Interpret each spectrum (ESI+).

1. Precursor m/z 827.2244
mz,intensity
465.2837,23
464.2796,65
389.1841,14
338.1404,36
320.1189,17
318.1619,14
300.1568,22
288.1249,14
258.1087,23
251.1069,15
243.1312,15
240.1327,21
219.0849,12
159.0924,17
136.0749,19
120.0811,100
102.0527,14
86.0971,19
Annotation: By mass alone: 120.0811 C8H10N+, 86.0971 C5H12N+. Eluted at 5.1 min.

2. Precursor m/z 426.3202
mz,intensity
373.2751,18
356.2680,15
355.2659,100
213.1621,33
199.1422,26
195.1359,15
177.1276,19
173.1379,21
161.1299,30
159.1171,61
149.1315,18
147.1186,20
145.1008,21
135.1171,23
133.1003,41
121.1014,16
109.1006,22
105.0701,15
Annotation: The ion is C24H44NO5+. Eluted at 5.2 min.

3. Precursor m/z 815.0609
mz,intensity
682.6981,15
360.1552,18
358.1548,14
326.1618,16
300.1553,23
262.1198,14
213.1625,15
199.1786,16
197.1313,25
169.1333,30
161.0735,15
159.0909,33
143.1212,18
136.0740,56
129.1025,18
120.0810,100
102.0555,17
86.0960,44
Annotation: By mass alone: 169.1333 C9H17N2O+, 159.0909 C10H11N2+, 129.1025 C6H13N2O+, 120.0810 C8H10N+, 102.0555 C4H8NO2+, 86.0960 C5H12N+. Eluted at 5.2 min.

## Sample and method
Source: Mus musculus
Mass spectrometer: maXis
Preparation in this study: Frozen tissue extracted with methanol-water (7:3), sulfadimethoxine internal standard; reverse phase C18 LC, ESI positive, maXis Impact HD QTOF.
This injection: background: antibiotic treated (ampicillin, vancomycin, neomycin, metronidazole); health: healthy; method: C18 reverse phase, ESI positive, maXis Impact HD; treatment: gavage of phenylalanocholic, leucocholic and tyrosocholic acid mix; extract: methanol-water (7:3); material: liver
Dataset: Antibiotic Mice All Tissue
Tags: Antibiotics, Bile Acids, Mice tissue
